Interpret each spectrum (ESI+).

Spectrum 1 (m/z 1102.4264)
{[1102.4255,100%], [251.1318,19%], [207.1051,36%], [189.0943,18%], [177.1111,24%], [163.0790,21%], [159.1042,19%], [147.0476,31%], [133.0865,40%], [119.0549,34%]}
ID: No formula scored well. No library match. Retention time: 8.8 min.

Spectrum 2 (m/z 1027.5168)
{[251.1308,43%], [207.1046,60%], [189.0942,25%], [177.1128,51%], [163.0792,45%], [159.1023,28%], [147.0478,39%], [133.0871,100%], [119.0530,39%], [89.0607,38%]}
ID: Small ions: 89.0607 C4H9O2+. Commonly read as 89.0607 (polyethylene glycol unit), though other structures fit. No formula scored well. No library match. Retention time: 9.8 min.

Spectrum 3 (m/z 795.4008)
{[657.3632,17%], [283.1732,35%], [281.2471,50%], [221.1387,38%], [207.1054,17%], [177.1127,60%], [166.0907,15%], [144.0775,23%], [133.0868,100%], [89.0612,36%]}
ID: No formula scored well. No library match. Retention time: 9.7 min.

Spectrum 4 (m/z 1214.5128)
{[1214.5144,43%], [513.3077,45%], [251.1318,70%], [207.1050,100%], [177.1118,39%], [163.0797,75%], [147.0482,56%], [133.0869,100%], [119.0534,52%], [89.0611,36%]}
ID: No formula scored well. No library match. Retention time: 9.2 min.

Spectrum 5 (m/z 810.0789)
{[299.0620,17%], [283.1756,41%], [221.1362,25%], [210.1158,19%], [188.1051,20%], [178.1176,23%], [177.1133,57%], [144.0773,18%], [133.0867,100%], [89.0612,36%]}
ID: No formula scored well. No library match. Retention time: 9.7 min.

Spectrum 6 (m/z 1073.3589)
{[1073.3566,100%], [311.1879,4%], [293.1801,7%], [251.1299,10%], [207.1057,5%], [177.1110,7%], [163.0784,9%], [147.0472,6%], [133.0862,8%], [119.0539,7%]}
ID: No formula scored well. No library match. Retention time: 9.6 min.

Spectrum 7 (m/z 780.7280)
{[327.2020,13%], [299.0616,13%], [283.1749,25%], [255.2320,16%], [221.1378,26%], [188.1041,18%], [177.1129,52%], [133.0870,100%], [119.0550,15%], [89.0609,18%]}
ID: No formula scored well. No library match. Retention time: 9.7 min.

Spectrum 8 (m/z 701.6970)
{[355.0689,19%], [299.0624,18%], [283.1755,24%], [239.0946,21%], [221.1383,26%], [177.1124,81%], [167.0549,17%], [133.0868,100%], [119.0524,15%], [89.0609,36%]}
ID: No formula scored well. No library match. Retention time: 8.9 min.

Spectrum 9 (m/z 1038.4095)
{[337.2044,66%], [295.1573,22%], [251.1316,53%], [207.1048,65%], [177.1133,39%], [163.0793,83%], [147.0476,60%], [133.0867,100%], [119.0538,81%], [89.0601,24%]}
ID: Small ions: 89.0601 C4H9O2+. Commonly read as 89.0601 (polyethylene glycol unit), though other structures fit. No formula scored well. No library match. Retention time: 9.2 min.

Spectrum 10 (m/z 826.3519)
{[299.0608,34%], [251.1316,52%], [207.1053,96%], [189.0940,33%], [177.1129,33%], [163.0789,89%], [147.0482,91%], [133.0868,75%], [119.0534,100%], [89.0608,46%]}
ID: No formula scored well. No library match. Retention time: 9.9 min.

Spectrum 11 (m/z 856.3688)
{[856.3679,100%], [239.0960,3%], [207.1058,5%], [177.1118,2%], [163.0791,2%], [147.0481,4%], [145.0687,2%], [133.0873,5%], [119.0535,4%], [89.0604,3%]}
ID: Small ions: 89.0604 C4H9O2+. Commonly read as 89.0604 (polyethylene glycol unit), though other structures fit. No formula scored well. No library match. Retention time: 10.0 min.

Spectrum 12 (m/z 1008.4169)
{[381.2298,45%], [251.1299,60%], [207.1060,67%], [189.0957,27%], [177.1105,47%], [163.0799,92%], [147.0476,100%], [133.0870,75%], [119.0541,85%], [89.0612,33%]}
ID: No formula scored well. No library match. Retention time: 8.8 min.

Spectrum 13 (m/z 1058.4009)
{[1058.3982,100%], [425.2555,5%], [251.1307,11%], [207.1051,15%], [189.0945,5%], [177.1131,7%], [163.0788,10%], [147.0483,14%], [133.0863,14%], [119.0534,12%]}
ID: No formula scored well. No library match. Retention time: 8.8 min.

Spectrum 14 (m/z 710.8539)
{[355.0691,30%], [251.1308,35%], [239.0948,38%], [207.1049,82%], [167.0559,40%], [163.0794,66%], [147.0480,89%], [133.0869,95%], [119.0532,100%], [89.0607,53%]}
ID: Small ions: 89.0607 C4H9O2+. Commonly read as 89.0607 (polyethylene glycol unit), though other structures fit. No formula scored well. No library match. Retention time: 9.1 min.

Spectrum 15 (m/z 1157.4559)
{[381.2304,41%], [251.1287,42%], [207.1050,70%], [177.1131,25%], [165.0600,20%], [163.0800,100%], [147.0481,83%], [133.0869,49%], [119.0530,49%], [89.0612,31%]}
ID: No formula scored well. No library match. Retention time: 9.6 min.

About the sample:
Organism: Homo sapiens
Acquired on: maXis
Run details: clinical group: transplant recipients, chronic illness; treatment: immunosuppressant therapy after organ transplant; side: Right; extract: methanol 100%; material: hand skin swab; time: lab visit; method: reverse phase C18, ESI positive, maXis Impact HD
Data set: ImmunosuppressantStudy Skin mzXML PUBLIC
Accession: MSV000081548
